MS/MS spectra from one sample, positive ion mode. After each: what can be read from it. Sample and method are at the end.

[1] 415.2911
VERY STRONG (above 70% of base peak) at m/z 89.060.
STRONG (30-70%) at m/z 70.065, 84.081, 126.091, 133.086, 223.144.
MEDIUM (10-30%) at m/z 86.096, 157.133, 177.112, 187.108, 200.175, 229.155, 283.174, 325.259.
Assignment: Formula candidates: C20H39N4O5+ (96% of fragment height). If right, neutral C20H38N4O5, [M+H]+. Under C20H39N4O5+: fragment formulas: 325.259 C17H33N4O2+, 229.155 C11H21N2O3+, 223.144 C12H19N2O2+, 200.175 C10H22N3O+, 187.108 C8H15N2O3+, 157.133 C8H17N2O+, 126.091 C7H12NO+, 86.096 C5H12N+, 84.081 C5H10N+, 70.065 C4H8N+. Eluted at 78 s.

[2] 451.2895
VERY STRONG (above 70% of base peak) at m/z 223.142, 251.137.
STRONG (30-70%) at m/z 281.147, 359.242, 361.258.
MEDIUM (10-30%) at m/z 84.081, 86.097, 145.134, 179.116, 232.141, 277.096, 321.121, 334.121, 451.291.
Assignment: Small ions: 145.134 C7H17N2O+, 86.097 C5H12N+, 84.081 C5H10N+. Often a marker: 86.097 (leucine or isoleucine immonium), 84.081 (lysine or pipecolate immonium); isomers are possible. Eluted at 63 s.

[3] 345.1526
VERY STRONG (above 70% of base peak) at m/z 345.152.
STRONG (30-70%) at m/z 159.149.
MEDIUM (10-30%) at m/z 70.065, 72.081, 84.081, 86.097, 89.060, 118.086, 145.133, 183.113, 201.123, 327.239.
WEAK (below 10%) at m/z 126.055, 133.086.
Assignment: Small ions: 159.149 C8H19N2O+, 145.133 C7H17N2O+, 126.055 C6H8NO2+, 118.086 C5H12NO2+, 89.060 C4H9O2+, 86.097 C5H12N+, 84.081 C5H10N+, 72.081 C4H10N+, 70.065 C4H8N+. Often a marker: 89.060 (polyethylene glycol unit), 86.097 (leucine or isoleucine immonium), 84.081 (lysine or pipecolate immonium); isomers are possible. Eluted at 56 s.

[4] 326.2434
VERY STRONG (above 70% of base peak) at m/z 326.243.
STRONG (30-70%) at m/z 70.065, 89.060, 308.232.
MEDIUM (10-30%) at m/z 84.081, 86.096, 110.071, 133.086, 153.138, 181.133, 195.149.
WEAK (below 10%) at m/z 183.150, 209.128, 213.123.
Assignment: Ion formula probably C17H32N3O3+. Estimated probability 0.67. Eluted at 107 s.
Peak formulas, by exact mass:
- 70.065: C4H8N+
- 84.081: C5H10N+
- 86.096: C5H12N+
- 110.071: C5H8N3+
- 153.138: C9H17N2+ loss of C8H15NO3
- 181.133: C10H17N2O+ loss of C7H15NO2
- 183.150: C10H19N2O+ loss of C7H13NO2
- 195.149: C11H19N2O+ loss of C6H13NO2
- 209.128: C11H17N2O2+ loss of C6H15NO
- 213.123: C10H17N2O3+ loss of C7H15N
- 308.232: C17H30N3O2+ loss of H2O
- 326.243: C17H32N3O3+ precursor

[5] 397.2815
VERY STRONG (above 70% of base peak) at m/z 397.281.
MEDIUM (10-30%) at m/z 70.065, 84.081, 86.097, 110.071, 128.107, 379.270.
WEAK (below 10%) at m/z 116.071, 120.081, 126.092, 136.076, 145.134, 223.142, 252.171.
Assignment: Ion formula probably C20H37N4O4+. Another ion of the same compound would help confirm this. Estimated probability 0.62. Eluted at 64 s.
Peak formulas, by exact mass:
- 70.065: C4H8N+
- 84.081: C5H10N+
- 86.097: C5H12N+
- 110.071: C5H8N3+
- 116.071: C5H10NO2+
- 120.081: C8H10N+
- 126.092: C7H12NO+
- 128.107: C7H14NO+
- 136.076: C8H10NO+
- 145.134: C7H17N2O+
- 252.171: C13H22N3O2+ loss of C7H15NO2
- 379.270: C20H35N4O3+ loss of H2O
- 397.281: C20H37N4O4+ precursor

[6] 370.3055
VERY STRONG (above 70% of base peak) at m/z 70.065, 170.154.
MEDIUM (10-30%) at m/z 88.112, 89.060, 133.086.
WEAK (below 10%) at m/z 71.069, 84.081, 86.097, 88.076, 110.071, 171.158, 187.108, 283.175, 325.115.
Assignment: Small ions: 170.154 C10H20NO+, 89.060 C4H9O2+, 88.112 C5H14N+, 88.076 C4H10NO+, 86.097 C5H12N+, 70.065 C4H8N+. Often a marker: 89.060 (polyethylene glycol unit), 70.065 (proline immonium); isomers are possible. Eluted at 72 s.

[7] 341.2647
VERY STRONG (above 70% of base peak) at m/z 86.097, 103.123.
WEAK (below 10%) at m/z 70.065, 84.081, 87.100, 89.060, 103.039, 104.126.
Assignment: Small ions: 103.123 C5H15N2+, 86.097 C5H12N+. Often a marker: 86.097 (leucine or isoleucine immonium); isomers are possible. Eluted at 36 s.

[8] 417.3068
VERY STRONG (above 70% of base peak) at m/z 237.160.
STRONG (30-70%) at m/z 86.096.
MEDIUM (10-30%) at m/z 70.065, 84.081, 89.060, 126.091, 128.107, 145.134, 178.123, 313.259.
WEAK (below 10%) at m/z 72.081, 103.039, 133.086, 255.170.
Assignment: Small ions: 145.134 C7H17N2O+, 128.107 C7H14NO+, 126.091 C7H12NO+, 103.039 C4H7O3+, 89.060 C4H9O2+, 86.096 C5H12N+, 84.081 C5H10N+, 72.081 C4H10N+, 70.065 C4H8N+. Often a marker: 89.060 (polyethylene glycol unit), 86.096 (leucine or isoleucine immonium), 84.081 (lysine or pipecolate immonium); isomers are possible. Eluted at 108 s.

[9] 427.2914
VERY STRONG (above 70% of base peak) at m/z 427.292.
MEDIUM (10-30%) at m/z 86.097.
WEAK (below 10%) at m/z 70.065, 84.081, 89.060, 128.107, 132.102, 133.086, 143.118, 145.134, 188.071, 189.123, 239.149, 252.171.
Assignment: Formula candidates: C21H39N4O5+ (97% of fragment height). Small ions: 145.134 C7H17N2O+, 128.107 C7H14NO+, 89.060 C4H9O2+, 86.097 C5H12N+, 84.081 C5H10N+, 70.065 C4H8N+. Often a marker: 89.060 (polyethylene glycol unit), 86.097 (leucine or isoleucine immonium), 84.081 (lysine or pipecolate immonium); isomers are possible. Eluted at 49 s.

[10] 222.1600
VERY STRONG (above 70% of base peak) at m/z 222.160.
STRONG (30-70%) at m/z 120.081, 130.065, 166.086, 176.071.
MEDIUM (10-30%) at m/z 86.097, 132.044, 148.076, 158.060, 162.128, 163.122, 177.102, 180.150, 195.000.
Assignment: Ion formula probably C12H20N3O+. Estimated probability 0.59. Eluted at 59 s.
Peak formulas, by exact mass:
- 86.097: C5H12N+ loss of C7H8N2O
- 120.081: C8H10N+ loss of C4H10N2O
- 130.065: C9H8N+ loss of C3H12N2O
- 148.076: C9H10NO+ loss of C3H10N2
- 162.128: C11H16N+ loss of CH4N2O
- 163.122: C10H15N2+ loss of C2H5NO
- 177.102: C10H13N2O+ loss of C2H7N
- 180.150: C10H18N3+ loss of C2H2O
- 222.160: C12H20N3O+ precursor

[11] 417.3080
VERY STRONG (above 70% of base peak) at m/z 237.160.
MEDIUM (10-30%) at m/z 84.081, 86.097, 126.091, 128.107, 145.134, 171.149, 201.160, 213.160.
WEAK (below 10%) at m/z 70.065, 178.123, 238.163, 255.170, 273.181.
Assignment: Formula candidates: C20H41N4O5+ (86% of fragment height). Small ions: 171.149 C9H19N2O+, 145.134 C7H17N2O+, 128.107 C7H14NO+, 126.091 C7H12NO+, 86.097 C5H12N+, 84.081 C5H10N+, 70.065 C4H8N+. Often a marker: 86.097 (leucine or isoleucine immonium), 84.081 (lysine or pipecolate immonium); isomers are possible. Eluted at 60 s.

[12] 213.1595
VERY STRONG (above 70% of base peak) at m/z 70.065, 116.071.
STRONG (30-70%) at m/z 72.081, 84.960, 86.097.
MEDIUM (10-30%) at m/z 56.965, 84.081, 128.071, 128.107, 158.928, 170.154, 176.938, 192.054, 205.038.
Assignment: Ion C11H21N2O2+, likely [M+H]+ of C11H20N2O2; structure open. Estimated probability 0.78. Eluted at 42 s.
Peak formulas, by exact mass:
- 70.065: C4H8N+ loss of C7H13NO2
- 72.081: C4H10N+ loss of C7H11NO2
- 84.081: C5H10N+ loss of C6H11NO2
- 86.097: C5H12N+ loss of C6H9NO2
- 116.071: C5H10NO2+ loss of C6H11N
- 128.071: C6H10NO2+ loss of C5H11N
- 128.107: C7H14NO+ loss of C4H7NO
- 170.154: C10H20NO+ loss of HNCO

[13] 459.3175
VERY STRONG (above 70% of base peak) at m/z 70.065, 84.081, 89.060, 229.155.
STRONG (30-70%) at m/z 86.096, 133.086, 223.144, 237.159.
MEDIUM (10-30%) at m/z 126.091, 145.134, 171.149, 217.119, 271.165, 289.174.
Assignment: Ion formula probably C22H43N4O6+. Estimated probability 0.58. Eluted at 108 s.
Ranked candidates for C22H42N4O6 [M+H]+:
- CC1(C)CNCC2(C)OCCOCCOCCOC(C)(CNCC(C)(C)NC2=O)C(=O)N1: 0.21
- not listed: 0.79
Peak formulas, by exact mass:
- 70.065: C4H8N+
- 84.081: C5H10N+
- 86.096: C5H12N+
- 126.091: C7H12NO+
- 145.134: C7H17N2O+
- 171.149: C9H19N2O+
- 217.119: C9H17N2O4+
- 223.144: C12H19N2O2+
- 229.155: C11H21N2O3+
- 237.159: C13H21N2O2+
- 271.165: C13H23N2O4+ loss of C9H20N2O2

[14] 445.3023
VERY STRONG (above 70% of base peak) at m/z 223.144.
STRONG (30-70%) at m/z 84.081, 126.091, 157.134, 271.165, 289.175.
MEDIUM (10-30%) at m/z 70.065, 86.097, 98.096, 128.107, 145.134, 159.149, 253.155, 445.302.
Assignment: Ion formula probably C21H41N4O6+. This spectrum alone may not be enough to confirm it. Estimated probability 0.75. Eluted at 58 s.
Peak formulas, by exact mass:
- 70.065: C4H8N+
- 84.081: C5H10N+
- 86.097: C5H12N+
- 98.096: C6H12N+
- 126.091: C7H12NO+
- 128.107: C7H14NO+
- 145.134: C7H17N2O+
- 157.134: C8H17N2O+
- 159.149: C8H19N2O+
- 223.144: C12H19N2O2+
- 253.155: C13H21N2O3+ loss of C8H20N2O3
- 271.165: C13H23N2O4+ loss of C8H18N2O2
- 289.175: C13H25N2O5+ loss of C8H16N2O
- 445.302: C21H41N4O6+ precursor

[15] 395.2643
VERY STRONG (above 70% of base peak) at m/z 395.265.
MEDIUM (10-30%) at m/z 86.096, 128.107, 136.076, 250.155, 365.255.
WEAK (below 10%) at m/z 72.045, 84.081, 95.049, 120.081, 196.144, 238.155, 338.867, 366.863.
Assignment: Ion formula probably C20H35N4O4+. Estimated probability 0.57. Eluted at 92 s.
Peak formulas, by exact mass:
- 72.045: C3H6NO+
- 84.081: C5H10N+
- 86.096: C5H12N+
- 95.049: C6H7O+
- 120.081: C8H10N+
- 128.107: C7H14NO+
- 136.076: C8H10NO+
- 196.144: C10H18N3O+ loss of C10H17NO3
- 238.155: C12H20N3O2+ loss of C8H15NO2
- 250.155: C13H20N3O2+ loss of C7H15NO2
- 365.255: C19H33N4O3+ loss of CH2O
- 395.265: C20H35N4O4+ precursor

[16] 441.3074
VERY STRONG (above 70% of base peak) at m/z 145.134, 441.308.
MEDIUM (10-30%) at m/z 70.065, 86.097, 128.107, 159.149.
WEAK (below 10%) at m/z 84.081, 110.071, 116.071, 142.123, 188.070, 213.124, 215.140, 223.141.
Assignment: Formula candidates: C22H41N4O5+ (89% of fragment height). Small ions: 159.149 C8H19N2O+, 145.134 C7H17N2O+, 128.107 C7H14NO+, 86.097 C5H12N+, 84.081 C5H10N+, 70.065 C4H8N+. Often a marker: 86.097 (leucine or isoleucine immonium); isomers are possible. Eluted at 62 s.

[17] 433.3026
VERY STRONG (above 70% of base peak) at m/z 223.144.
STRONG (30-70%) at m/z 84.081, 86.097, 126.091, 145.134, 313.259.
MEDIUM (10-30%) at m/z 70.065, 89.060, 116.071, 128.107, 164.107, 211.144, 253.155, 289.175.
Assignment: Formula candidates: C20H41N4O6+ (96% of fragment height). Small ions: 164.107 C10H14NO+, 145.134 C7H17N2O+, 128.107 C7H14NO+, 126.091 C7H12NO+, 116.071 C5H10NO2+, 89.060 C4H9O2+, 86.097 C5H12N+, 84.081 C5H10N+, 70.065 C4H8N+. Often a marker: 89.060 (polyethylene glycol unit), 86.097 (leucine or isoleucine immonium), 84.081 (lysine or pipecolate immonium); isomers are possible. Eluted at 53 s.

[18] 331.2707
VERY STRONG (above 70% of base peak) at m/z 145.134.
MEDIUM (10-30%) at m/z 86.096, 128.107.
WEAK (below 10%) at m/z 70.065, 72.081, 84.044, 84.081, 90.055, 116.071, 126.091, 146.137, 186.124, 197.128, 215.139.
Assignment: Formula candidates: C16H35N4O3+ (82% of fragment height). Small ions: 145.134 C7H17N2O+, 128.107 C7H14NO+, 126.091 C7H12NO+, 90.055 C3H8NO2+, 86.096 C5H12N+, 84.081 C5H10N+, 72.081 C4H10N+, 70.065 C4H8N+. Often a marker: 86.096 (leucine or isoleucine immonium); isomers are possible. Eluted at 36 s.

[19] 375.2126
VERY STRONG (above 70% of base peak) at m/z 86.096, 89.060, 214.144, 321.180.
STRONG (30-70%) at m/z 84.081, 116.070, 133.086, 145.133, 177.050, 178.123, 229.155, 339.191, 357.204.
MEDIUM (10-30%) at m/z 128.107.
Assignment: Ion C17H31N2O7+, likely [M+H]+ of C17H30N2O7; structure open. This scan alone may not settle the call. Estimated probability 0.88. Eluted at 99 s.
Peak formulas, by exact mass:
- 84.081: C5H10N+
- 86.096: C5H12N+
- 89.060: C4H9O2+
- 116.070: C5H10NO2+
- 128.107: C7H14NO+
- 145.133: C7H17N2O+
- 177.050: C5H9N2O5+ loss of C12H22O2
- 178.123: C11H16NO+ loss of C6H15NO6
- 214.144: C11H20NO3+ loss of C6H11NO4
- 229.155: C11H21N2O3+ loss of C6H10O4
- 321.180: C17H25N2O4+ loss of 3 H2O
- 339.191: C17H27N2O5+ loss of 2 H2O

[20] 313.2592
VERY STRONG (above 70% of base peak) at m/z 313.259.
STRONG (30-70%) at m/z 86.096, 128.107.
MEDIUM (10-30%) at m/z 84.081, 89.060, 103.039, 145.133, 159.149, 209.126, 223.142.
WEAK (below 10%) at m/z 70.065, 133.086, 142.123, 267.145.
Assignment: Small ions: 159.149 C8H19N2O+, 142.123 C8H16NO+, 128.107 C7H14NO+, 103.039 C4H7O3+, 89.060 C4H9O2+, 86.096 C5H12N+, 84.081 C5H10N+, 70.065 C4H8N+. Often a marker: 89.060 (polyethylene glycol unit), 86.096 (leucine or isoleucine immonium), 84.081 (lysine or pipecolate immonium); isomers are possible. Eluted at 101 s.

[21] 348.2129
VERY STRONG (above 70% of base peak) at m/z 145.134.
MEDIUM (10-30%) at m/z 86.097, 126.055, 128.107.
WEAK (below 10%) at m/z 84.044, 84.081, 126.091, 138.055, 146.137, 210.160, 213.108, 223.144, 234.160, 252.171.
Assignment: Ion formula probably C15H30N3O6+. Another ion of the same compound would help confirm this. Estimated probability 0.63. Eluted at 22 s.
Peak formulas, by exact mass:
- 84.044: C4H6NO+
- 84.081: C5H10N+
- 86.097: C5H12N+
- 126.055: C6H8NO2+
- 128.107: C7H14NO+
- 145.134: C7H17N2O+
- 210.160: C11H20N3O+ loss of C4H10O5

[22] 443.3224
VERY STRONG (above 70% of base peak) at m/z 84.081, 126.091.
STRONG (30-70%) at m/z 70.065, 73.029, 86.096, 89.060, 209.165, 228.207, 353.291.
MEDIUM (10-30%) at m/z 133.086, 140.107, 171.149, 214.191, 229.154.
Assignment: Ion formula probably C22H43N4O5+. Estimated probability 0.67. Eluted at 101 s.
Peak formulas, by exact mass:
- 70.065: C4H8N+
- 73.029: C3H5O2+
- 84.081: C5H10N+
- 86.096: C5H12N+
- 126.091: C7H12NO+
- 140.107: C8H14NO+
- 171.149: C9H19N2O+
- 209.165: C12H21N2O+
- 214.191: C11H24N3O+
- 228.207: C12H26N3O+
- 229.154: C11H21N2O3+
- 353.291: C19H37N4O2+ loss of C3H6O3

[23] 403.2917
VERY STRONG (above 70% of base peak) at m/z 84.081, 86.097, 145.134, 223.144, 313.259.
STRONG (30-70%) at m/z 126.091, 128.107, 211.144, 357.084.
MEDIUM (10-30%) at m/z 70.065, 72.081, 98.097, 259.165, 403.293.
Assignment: Formula candidates: C19H39N4O5+ (83% of fragment height). Small ions: 145.134 C7H17N2O+, 128.107 C7H14NO+, 126.091 C7H12NO+, 98.097 C6H12N+, 86.097 C5H12N+, 84.081 C5H10N+, 72.081 C4H10N+, 70.065 C4H8N+. Often a marker: 86.097 (leucine or isoleucine immonium), 84.081 (lysine or pipecolate immonium), 70.065 (proline immonium); isomers are possible. Eluted at 58 s.

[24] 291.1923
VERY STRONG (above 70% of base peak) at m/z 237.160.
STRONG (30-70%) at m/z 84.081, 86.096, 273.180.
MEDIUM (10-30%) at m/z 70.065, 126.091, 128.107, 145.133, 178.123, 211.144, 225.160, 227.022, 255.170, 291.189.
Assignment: Formula candidates: C13H27N2O5+ (79% of fragment height). If right, neutral C13H26N2O5, [M+H]+. Under C13H27N2O5+: fragments: 273.180 C13H25N2O4+, 255.170 C13H23N2O3+, 237.160 C13H21N2O2+, 225.160 C12H21N2O2+, 211.144 C11H19N2O2+, 178.123 C11H16NO+, 145.133 C7H17N2O+, 128.107 C7H14NO+, 126.091 C7H12NO+, 86.096 C5H12N+, 84.081 C5H10N+, 70.065 C4H8N+. Losses from the precursor: 2 H2O to 255.170, 3 H2O to 237.160. Eluted at 73 s.

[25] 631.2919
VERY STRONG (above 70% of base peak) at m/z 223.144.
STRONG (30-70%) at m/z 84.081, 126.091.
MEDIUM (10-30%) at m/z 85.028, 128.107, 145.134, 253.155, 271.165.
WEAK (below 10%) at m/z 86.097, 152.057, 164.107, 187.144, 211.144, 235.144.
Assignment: Formula candidates: C38H39N4O5+ (96% of fragment height). Small ions: 164.107 C10H14NO+, 145.134 C7H17N2O+, 128.107 C7H14NO+, 126.091 C7H12NO+, 86.097 C5H12N+, 85.028 C4H5O2+, 84.081 C5H10N+. Often a marker: 84.081 (lysine or pipecolate immonium); isomers are possible. Eluted at 23 s.

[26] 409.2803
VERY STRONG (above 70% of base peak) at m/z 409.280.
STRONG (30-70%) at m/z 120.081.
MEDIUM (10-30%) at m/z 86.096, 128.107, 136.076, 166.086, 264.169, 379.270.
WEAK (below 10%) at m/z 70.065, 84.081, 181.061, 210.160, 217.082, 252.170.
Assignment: Ion formula probably C21H37N4O4+. Estimated probability 0.59. Eluted at 100 s.
Peak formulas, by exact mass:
- 70.065: C4H8N+
- 84.081: C5H10N+
- 86.096: C5H12N+
- 120.081: C8H10N+
- 128.107: C7H14NO+
- 136.076: C8H10NO+
- 166.086: C9H12NO2+
- 181.061: C8H9N2O3+
- 210.160: C11H20N3O+ loss of C10H17NO3
- 252.170: C13H22N3O2+ loss of C8H15NO2
- 264.169: C14H22N3O2+ loss of C7H15NO2
- 379.270: C20H35N4O3+ loss of CH2O
- 409.280: C21H37N4O4+ precursor

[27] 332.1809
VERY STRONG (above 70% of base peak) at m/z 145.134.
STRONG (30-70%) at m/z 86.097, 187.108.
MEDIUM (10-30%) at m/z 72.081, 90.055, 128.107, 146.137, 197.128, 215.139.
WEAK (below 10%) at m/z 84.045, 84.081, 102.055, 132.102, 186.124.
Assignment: Ion formula probably C14H26N3O6+. Estimated probability 0.61. Eluted at 39 s.
Peak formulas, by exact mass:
- 72.081: C4H10N+
- 84.045: C4H6NO+
- 84.081: C5H10N+
- 86.097: C5H12N+
- 90.055: C3H8NO2+
- 102.055: C4H8NO2+
- 128.107: C7H14NO+
- 132.102: C6H14NO2+
- 145.134: C7H17N2O+ loss of C7H9NO5
- 186.124: C8H16N3O2+ loss of C6H10O4
- 187.108: C8H15N2O3+ loss of C6H11NO3
- 197.128: C10H17N2O2+ loss of C4H9NO4
- 215.139: C10H19N2O3+ loss of C4H7NO3

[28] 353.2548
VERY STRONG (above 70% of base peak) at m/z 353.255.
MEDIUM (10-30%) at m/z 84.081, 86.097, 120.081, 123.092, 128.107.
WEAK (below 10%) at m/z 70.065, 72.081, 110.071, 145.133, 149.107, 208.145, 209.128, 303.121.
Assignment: Ion formula probably C18H33N4O3+. Estimated probability 0.57. Eluted at 60 s.
Peak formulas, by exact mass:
- 70.065: C4H8N+
- 72.081: C4H10N+
- 84.081: C5H10N+
- 86.097: C5H12N+
- 110.071: C5H8N3+
- 120.081: C8H10N+
- 123.092: C7H11N2+
- 128.107: C7H14NO+
- 145.133: C7H17N2O+
- 149.107: C9H13N2+
- 208.145: C11H18N3O+ loss of C7H15NO2
- 209.128: C11H17N2O2+ loss of C7H16N2O
- 353.255: C18H33N4O3+ precursor

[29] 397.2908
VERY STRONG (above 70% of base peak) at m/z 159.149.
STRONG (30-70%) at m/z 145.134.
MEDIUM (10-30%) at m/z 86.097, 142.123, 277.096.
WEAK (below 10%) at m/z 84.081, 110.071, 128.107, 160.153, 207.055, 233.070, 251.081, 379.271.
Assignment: Small ions: 159.149 C8H19N2O+, 145.134 C7H17N2O+, 142.123 C8H16NO+, 128.107 C7H14NO+, 86.097 C5H12N+. Often a marker: 86.097 (leucine or isoleucine immonium); isomers are possible. Eluted at 49 s.

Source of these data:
Sample origin: Homo sapiens
Mass spectrometer: Q Exactive
Study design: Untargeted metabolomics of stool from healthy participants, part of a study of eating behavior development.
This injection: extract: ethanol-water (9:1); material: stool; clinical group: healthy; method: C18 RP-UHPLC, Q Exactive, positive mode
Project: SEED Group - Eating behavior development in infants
